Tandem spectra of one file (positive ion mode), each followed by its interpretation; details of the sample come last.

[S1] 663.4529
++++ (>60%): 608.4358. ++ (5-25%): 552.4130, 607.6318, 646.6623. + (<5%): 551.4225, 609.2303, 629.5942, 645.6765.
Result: Likely Tris(2,4-di-tert-butylphenyl)phosphate, CC(C)(C)c1ccc(OP(=O)(Oc2ccc(C(C)(C)C)cc2C(C)(C)C)Oc2ccc(C(C)(C)C)cc2C(C)(C)C)c(C(C)(C)C)c1 (C42H63O4P, [M+H]+). Class: Organic phosphoric acids and derivatives. This scan alone may not settle the call. RT = 33.8 min.
Candidates for C42H63O4P [M+H]+, with the chance of each: 0.77 Tris(2,4-di-tert-butylphenyl)phosphate, CC(C)(C)c1ccc(OP(=O)(Oc2ccc(C(C)(C)C)cc2C(C)(C)C)Oc2ccc(C(C)(C)C)cc2C(C)(C)C)c(C(C)(C)C)c1 | 0.23 none of these
Fragment ions: 608.4358 C39H61O3P+•

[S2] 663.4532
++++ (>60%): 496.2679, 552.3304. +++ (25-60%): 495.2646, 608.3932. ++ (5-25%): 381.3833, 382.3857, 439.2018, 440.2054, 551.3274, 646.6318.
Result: The ion is C42H64O4P+. Some main peaks are unassigned, so the spectrum may be mixed. RT = 33.9 min

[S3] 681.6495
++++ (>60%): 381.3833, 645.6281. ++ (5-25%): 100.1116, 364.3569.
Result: [M+H]+ of C42H84N2O4; a weak lead is CCCCCCC(O)CCCCCCCCCCC(=O)NCCCCCCNC(=O)CCCCCCCCCCC(O)CCCCCC or something close to it. Class: Fatty Acyls. RT = 34.0 min.
Candidates for C42H84N2O4 [M+H]+, with the chance of each: 0.58 CCCCCCC(O)CCCCCCCCCCC(=O)NCCCCCCNC(=O)CCCCCCCCCCC(O)CCCCCC | 0.42 none of these
Fragment ions: 645.6281 C42H81N2O2+ | 381.3833 C24H49N2O+ | 364.3569 C24H46NO+ | 100.1116 C6H14N+

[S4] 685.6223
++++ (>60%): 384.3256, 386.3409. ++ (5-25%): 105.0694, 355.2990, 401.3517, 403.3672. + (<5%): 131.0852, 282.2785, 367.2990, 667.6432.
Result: Tentative composition C44H81N2O3+. RT = 34.0 min.
Candidates for C44H80N2O3 [M+H]+, with the chance of each: 0.15 CCCCCCCCCCCCCCCCCC(=O)NCc1cccc(CNC(=O)CCCCCCCCCCC(O)CCCCCC)c1 | 0.04 CCCCCCCCCCCCCCCCCC(=O)NCc1ccc(CNC(=O)CCCCCCCCCCC(O)CCCCCC)cc1 (in silico) | 0.81 none of these
Fragment ions: 403.3672 C26H47N2O+ | 401.3517 C26H45N2O+ | 386.3409 C26H44NO+ | 384.3256 C26H42NO+ | 355.2990 C25H39O+ | 105.0694 C8H9+

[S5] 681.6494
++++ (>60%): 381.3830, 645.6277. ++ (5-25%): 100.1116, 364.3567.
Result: [M+H]+ of C42H84N2O4; a weak lead is CCCCCCC(O)CCCCCCCCCCC(=O)NCCCCCCNC(=O)CCCCCCCCCCC(O)CCCCCC or something close to it. Class: Fatty Acyls. RT = 33.9 min.
Candidates for C42H84N2O4 [M+H]+, with the chance of each: 0.59 CCCCCCC(O)CCCCCCCCCCC(=O)NCCCCCCNC(=O)CCCCCCCCCCC(O)CCCCCC | 0.41 none of these
Fragment ions: 645.6277 C42H81N2O2+ | 381.3830 C24H49N2O+ | 364.3567 C24H46NO+ | 100.1116 C6H14N+

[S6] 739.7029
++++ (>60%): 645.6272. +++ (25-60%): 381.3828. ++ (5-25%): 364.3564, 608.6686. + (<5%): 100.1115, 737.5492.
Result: Tentative formulas, best first: C49H91N2O2+, score 0.61. Under C49H91N2O2+: main product ions: 645.6272 C42H81N2O2+, 608.6686 C41H86NO+, 381.3828 C24H49N2O+, 364.3564 C24H46NO+, 100.1115 C6H14N+. RT = 33.8 min

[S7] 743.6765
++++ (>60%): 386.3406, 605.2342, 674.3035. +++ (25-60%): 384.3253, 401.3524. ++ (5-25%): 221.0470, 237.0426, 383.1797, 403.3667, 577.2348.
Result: Unassigned. RT = 33.9 min

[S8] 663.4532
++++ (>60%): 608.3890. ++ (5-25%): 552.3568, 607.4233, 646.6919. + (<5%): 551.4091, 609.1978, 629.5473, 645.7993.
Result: The ion is C42H64O4P+. This scan alone may not settle the call. Some main peaks are unassigned, so the spectrum may be mixed. RT = 34.0 min

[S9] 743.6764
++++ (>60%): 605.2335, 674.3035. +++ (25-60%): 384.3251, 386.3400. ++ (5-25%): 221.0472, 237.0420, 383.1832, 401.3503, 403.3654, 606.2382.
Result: Unknown. RT = 33.8 min

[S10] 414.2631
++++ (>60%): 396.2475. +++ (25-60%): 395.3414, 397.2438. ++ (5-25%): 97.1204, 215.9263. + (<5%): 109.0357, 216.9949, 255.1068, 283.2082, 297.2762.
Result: The ion is C25H36NO4+. This scan alone may not settle the call. RT = 33.8 min

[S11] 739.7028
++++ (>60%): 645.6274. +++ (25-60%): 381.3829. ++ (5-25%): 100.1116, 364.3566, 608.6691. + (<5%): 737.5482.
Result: Tentative formulas, best first: C49H91N2O2+, score 0.63. Under C49H91N2O2+: peaks explained: 645.6274 C42H81N2O2+, 608.6691 C41H86NO+, 381.3829 C24H49N2O+, 364.3566 C24H46NO+, 100.1116 C6H14N+. RT = 34.0 min

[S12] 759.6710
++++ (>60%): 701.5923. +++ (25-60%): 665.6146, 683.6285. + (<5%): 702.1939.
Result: Tentative formulas, best first: C44H92N2O5P+, score 0.12. RT = 33.8 min

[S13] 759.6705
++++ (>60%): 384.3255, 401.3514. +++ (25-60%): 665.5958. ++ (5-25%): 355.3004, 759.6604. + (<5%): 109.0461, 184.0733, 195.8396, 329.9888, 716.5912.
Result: Tentative formulas, best first: C44H92N2O5P+, score 0.17. RT = 33.9 min

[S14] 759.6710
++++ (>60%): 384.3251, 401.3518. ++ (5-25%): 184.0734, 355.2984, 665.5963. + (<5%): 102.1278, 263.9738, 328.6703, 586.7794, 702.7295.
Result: Tentative formulas, best first: C44H92N2O5P+, score 0.21. RT = 33.7 min

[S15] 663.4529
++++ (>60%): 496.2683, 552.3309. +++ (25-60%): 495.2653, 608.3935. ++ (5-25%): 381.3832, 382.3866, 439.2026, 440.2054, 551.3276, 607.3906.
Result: The ion is C42H64O4P+. RT = 33.8 min

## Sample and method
Source given for the study: soil microbial community
Mass spectrometer: LTQ Orbitrap Velos Pro
Study design: Arid grassland soil was dried at 45 C for 7 days to simulate summer drought, then wet to 19% water content. The soil lipidome was profiled over the first 180 min after wet-up, compared with the dry soil at 0 min.
Run details: method: LC-MS/MS positive mode, reversed-phase lipidomics; treatment: dry soil, no rewetting; material: arid grassland soil; time: 0 min after wet-up
Project: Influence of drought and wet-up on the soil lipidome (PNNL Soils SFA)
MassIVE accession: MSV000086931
